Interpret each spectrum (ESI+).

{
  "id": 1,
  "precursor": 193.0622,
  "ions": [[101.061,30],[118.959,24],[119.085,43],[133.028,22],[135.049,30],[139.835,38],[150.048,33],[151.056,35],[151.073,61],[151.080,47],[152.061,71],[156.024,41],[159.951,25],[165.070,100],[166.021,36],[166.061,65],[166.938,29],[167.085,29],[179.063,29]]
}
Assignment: Likely multiply charged ion. This ion alone may not settle the call. Confidence 0.90. It comes off at 4.7 min. Energy setting: 15.

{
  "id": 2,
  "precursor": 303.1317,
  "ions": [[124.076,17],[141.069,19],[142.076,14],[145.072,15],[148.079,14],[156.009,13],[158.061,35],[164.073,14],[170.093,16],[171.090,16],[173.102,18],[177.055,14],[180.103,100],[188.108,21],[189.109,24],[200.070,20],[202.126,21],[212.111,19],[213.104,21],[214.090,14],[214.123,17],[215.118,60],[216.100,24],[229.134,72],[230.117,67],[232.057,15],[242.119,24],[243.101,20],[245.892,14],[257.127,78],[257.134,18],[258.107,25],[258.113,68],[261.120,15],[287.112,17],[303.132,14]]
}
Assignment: Ion C14H20N2NaO4+, likely [M+Na]+ of C14H20N2O4; structure open. Likely class: Carboxylic acids and derivatives. This ion alone may not settle the call. Confidence 0.72. It comes off at 4.7 min. Energy setting: 15.
Fragment ions: 124.076: C7H10NO+ | 145.072: C7H10N2Na+ | 158.061: C10H8NO+ | 170.093: C10H13NNa+ | 171.090: C9H12N2Na+ | 177.055: C10H9O3+ | 180.103: C10H14NO2+ | 188.108: C12H14NO+ | 200.070: C12H10NO2+ | 213.104: C13H13N2O+ (loss of CH7NaO3) | 214.123: C14H16NO+ (loss of H4NNaO3) | 215.118: C13H15N2O+ (loss of CH5NaO3) | 229.134: C14H17N2O+ (loss of H3NaO3) | 232.057: C10H11NNaO4+ (loss of C4H9N) | 243.101: C13H16NaO3+ (loss of CH4N2O) | 257.127: C13H18N2NaO2+ (loss of CH2O2) | 261.120: C12H18N2NaO3+ (loss of C2H2O) | 303.132: C14H20N2NaO4+ precursor

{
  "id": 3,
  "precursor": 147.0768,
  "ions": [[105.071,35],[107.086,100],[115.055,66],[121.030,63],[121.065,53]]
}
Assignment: Tentative composition C5H11N2O3+. A better scan would help confirm this. Some main peaks are unassigned, so the spectrum may be mixed. It comes off at 4.5 min. Energy setting: 15.

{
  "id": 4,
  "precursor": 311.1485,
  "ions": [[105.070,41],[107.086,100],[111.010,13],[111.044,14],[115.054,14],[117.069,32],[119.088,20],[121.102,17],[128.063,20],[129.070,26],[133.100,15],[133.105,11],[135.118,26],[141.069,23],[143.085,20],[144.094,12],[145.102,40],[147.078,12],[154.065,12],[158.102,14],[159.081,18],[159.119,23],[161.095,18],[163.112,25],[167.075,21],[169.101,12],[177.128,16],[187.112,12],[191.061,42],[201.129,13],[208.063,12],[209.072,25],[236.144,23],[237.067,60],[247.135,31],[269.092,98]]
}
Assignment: Tentative composition C16H23O6+. Confidence 0.72. It comes off at 4.7 min. Energy setting: 15.
Fragment ions: 105.070: C8H9+ | 107.086: C8H11+ | 111.044: C6H7O2+ | 115.054: C9H7+ | 117.069: C9H9+ | 121.102: C9H13+ | 129.070: C10H9+ | 133.100: C10H13+ | 135.118: C10H15+ | 141.069: C11H9+ | 143.085: C11H11+ | 145.102: C11H13+ | 159.081: C11H11O+ | 161.095: C11H13O+ | 163.112: C11H15O+ | 169.101: C13H13+ | 177.128: C12H17O+ | 187.112: C13H15O+ | 201.129: C14H17O+ | 247.135: C15H19O3+ (loss of CH2O2 + H2O)

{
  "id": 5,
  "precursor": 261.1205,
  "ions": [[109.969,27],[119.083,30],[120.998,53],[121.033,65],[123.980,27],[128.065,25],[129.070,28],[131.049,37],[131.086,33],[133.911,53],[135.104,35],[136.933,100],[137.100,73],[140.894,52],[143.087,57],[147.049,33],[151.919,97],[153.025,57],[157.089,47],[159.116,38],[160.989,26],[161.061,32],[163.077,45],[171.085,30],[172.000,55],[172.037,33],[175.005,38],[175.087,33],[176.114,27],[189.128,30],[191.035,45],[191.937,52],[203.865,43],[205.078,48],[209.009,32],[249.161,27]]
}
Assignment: Composition C12H18N2NaO3+; not identified further. This ion alone may not settle the call. Some main peaks are unassigned, so the spectrum may be mixed. It comes off at 4.3 min. Energy setting: 15.

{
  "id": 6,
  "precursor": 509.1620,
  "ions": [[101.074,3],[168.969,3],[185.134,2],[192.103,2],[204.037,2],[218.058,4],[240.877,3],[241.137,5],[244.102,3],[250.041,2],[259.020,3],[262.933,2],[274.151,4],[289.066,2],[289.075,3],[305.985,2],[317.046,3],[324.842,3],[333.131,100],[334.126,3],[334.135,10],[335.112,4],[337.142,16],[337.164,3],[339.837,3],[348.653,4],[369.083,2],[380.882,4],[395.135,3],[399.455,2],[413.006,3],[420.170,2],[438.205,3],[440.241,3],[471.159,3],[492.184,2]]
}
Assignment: Tentative composition C22H30NaO12+. A better scan would help confirm this. Confidence 0.84. It comes off at 4.6 min. Energy setting: 15.
Fragment ions: 333.131: C16H22NaO6+

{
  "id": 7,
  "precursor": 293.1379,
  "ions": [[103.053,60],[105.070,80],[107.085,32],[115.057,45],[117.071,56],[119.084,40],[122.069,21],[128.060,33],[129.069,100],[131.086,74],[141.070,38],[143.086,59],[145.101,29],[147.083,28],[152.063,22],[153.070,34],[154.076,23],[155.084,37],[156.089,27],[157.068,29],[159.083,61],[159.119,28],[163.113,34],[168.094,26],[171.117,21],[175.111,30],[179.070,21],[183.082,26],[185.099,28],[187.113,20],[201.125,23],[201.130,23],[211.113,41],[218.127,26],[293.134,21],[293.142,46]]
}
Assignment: Tentative composition C16H21O5+. Confidence 0.88. It comes off at 4.7 min. Energy setting: 15.
Fragment ions: 105.070: C8H9+ | 107.085: C8H11+ | 117.071: C9H9+ | 129.069: C10H9+ | 131.086: C10H11+ | 141.070: C11H9+ | 143.086: C11H11+ | 145.101: C11H13+ | 153.070: C12H9+ | 163.113: C11H15O+ | 171.117: C13H15+ | 175.111: C12H15O+ | 179.070: C10H11O3+ | 183.082: C13H11O+ | 187.113: C13H15O+ | 211.113: C15H15O+ (loss of CH6O4) | 293.142: C16H21O5+ precursor

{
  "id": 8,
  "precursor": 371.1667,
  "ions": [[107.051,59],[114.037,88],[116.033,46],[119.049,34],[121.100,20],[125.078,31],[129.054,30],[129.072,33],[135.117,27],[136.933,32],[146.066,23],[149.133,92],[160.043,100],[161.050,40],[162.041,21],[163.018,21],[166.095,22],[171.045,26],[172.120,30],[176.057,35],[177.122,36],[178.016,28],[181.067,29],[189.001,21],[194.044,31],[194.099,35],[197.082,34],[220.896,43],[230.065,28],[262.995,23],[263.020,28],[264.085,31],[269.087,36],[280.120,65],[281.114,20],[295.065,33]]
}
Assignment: By mass alone: 149.133 C11H17+, 135.117 C10H15+. It comes off at 4.6 min. Energy setting: 15.

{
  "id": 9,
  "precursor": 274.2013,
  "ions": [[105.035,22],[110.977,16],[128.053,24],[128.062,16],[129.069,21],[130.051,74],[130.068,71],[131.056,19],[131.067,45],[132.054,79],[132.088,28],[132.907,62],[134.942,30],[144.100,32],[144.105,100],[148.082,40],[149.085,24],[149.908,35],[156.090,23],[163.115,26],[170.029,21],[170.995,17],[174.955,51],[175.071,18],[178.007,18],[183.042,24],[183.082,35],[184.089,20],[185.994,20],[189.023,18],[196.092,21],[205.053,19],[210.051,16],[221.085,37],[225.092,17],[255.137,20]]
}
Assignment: Unknown. It comes off at 4.4 min. Energy setting: 15.

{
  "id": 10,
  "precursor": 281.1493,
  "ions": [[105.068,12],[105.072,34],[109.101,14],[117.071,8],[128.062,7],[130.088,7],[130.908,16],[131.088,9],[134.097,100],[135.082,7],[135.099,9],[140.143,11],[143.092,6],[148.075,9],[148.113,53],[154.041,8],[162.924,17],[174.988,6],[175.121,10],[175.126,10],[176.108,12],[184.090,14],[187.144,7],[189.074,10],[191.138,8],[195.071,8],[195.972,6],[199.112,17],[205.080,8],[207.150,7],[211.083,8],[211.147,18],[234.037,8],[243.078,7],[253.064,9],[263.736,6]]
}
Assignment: Ion C14H21N2O4+, likely [M+H]+ of C14H20N2O4; structure open. Likely class: Carboxylic acids and derivatives. A better scan would help confirm this. Confidence 0.73. It comes off at 4.7 min. Energy setting: 15.
Candidates for C14H20N2O4 [M+H]+, with the chance of each: CC(=O)NC1C=CC(CCC(NC(C)=O)C(=O)O)C=C1 (9%) | CC(=O)NC(CCCCn1cccc1C(C)=O)C(=O)O (in silico) (4%) | something else (87%)
Fragment ions: 109.101: C8H13+ | 117.071: C9H9+ | 130.088: C6H12NO2+ | 134.097: C9H12N+ | 135.082: C9H11O+ | 140.143: C9H18N+ | 148.075: C9H10NO+ | 148.113: C10H14N+ | 176.108: C11H14NO+ | 207.150: C12H19N2O+ (loss of C2H2O3)

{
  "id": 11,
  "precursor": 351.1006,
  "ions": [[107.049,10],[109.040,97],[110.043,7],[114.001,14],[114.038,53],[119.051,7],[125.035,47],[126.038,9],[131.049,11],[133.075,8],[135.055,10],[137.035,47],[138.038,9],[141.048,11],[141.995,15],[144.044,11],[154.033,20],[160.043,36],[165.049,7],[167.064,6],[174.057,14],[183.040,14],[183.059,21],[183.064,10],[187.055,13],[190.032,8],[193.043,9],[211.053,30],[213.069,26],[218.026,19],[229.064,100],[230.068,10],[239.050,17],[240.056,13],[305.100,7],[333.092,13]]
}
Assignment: [M+H]+ of C16H18N2O5S; a weak lead is penicillin v, CC1(C)SC2C(NC(=O)COc3ccccc3)C(=O)N2C1C(=O)O or something close to it. Likely class: Carboxylic acids and derivatives. Confidence 0.58. It comes off at 4.3 min. Energy setting: 15.
Candidates for C16H18N2O5S [M+H]+, with the chance of each: penicillin v, CC1(C)SC2C(NC(=O)COc3ccccc3)C(=O)N2C1C(=O)O (18%) | CC(C)(S)C(N=Cc1nc(COc2ccccc2)oc1O)C(=O)O (6%) | CC1(C(=O)O)CSC2C(NC(=O)COc3ccccc3)C(=O)N2C1 (5%) | C=C(C)C(C(=O)O)N1C(=O)C(NC(=O)COc2ccccc2)C1S (4%) | CC(=O)N(Oc1ccccc1)C1C(=O)N2CC(C)(C(=O)O)CSC12 (3%) | something else (64%)
Fragment ions: 107.049: C7H7O+ | 109.040: C5H5N2O+ | 114.001: C4H4NOS+ | 114.038: C5H8NS+ | 119.051: C5H11OS+ | 125.035: C5H5N2O2+ | 131.049: C9H7O+ | 133.075: C8H9N2+ | 135.055: C7H7N2O+ | 137.035: C6H5N2O2+ | 141.048: C6H9N2S+ | 141.995: C5H4NO2S+ | 144.044: C9H6NO+ | 154.033: C7H8NOS+ | 160.043: C6H10NO2S+ | 167.064: C8H11N2S+ | 174.057: C7H12NO2S+ | 183.040: C7H7N2O4+ | 183.059: C8H11N2OS+ | 183.064: C9H11O4+ | 190.032: C10H8NOS+ | 193.043: C9H9N2OS+ | 211.053: C9H11N2O2S+ | 213.069: C9H13N2O2S+ | 218.026: C11H8NO2S+ | 229.064: C9H13N2O3S+ | 239.050: C10H11N2O3S+ | 333.092: C16H17N2O4S+ (loss of H2O)

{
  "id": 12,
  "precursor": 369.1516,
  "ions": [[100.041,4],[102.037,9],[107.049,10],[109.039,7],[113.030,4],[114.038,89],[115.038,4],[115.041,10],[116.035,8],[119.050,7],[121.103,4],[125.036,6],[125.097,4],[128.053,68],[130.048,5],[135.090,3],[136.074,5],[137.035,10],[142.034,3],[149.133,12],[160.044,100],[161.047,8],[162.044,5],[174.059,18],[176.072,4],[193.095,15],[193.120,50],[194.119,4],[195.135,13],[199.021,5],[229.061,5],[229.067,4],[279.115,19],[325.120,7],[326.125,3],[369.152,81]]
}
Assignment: Tentative composition C16H26NaO8+. A better scan would help confirm this. Some main peaks are unassigned, so the spectrum may be mixed. It comes off at 4.5 min. Energy setting: 15.

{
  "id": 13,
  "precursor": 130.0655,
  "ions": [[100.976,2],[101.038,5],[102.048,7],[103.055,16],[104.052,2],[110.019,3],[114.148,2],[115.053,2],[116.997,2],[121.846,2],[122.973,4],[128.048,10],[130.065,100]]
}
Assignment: Composition C9H8N+; not identified further. It comes off at 4.4 min. Energy setting: 15.

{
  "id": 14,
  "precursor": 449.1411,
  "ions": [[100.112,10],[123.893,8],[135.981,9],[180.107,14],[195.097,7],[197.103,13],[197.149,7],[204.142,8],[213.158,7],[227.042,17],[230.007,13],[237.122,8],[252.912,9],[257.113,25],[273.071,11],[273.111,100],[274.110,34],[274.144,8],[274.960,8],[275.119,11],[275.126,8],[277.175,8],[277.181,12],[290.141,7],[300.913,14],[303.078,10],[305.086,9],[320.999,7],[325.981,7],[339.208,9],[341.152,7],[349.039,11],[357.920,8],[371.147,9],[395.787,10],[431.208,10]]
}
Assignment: Precursor loses C6H8O6 to 273.111. By mass alone: 100.112 C6H14N+. It comes off at 4.6 min. Energy setting: 15.

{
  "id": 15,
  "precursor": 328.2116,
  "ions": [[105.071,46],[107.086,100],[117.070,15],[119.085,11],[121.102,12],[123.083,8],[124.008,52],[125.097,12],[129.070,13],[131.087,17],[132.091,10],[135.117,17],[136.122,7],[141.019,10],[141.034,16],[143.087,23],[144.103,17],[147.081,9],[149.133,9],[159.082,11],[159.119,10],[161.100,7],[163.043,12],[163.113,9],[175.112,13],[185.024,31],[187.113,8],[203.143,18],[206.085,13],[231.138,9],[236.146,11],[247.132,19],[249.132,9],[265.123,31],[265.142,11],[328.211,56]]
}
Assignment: Tentative composition C17H30NO5+. This spectrum alone may not be enough to confirm it. Confidence 0.83. It comes off at 4.5 min. Energy setting: 15.
Fragment ions: 105.071: C8H9+ | 107.086: C8H11+ | 117.070: C9H9+ | 119.085: C9H11+ | 121.102: C9H13+ | 125.097: C8H13O+ | 129.070: C10H9+ | 135.117: C10H15+ | 141.019: C6H5O4+ | 144.103: C7H14NO2+ | 147.081: C10H11O+ | 149.133: C11H17+ | 163.113: C11H15O+ | 175.112: C12H15O+ | 203.143: C14H19O+ | 231.138: C15H19O2+ (loss of C2H11NO3) | 247.132: C15H19O3+ (loss of C2H11NO2) | 265.142: C15H21O4+ (loss of C2H9NO) | 328.211: C17H30NO5+ precursor

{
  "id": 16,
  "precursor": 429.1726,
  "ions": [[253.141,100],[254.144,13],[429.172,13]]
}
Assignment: Composition C18H30NaO10+; not identified further. A better scan would help confirm this. Confidence 0.96. It comes off at 4.5 min. Energy setting: 15.
Fragment ions: 253.141: C12H22NaO4+ | 429.172: C18H30NaO10+ precursor

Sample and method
Acquired on: Waters SYNAPT G2-S
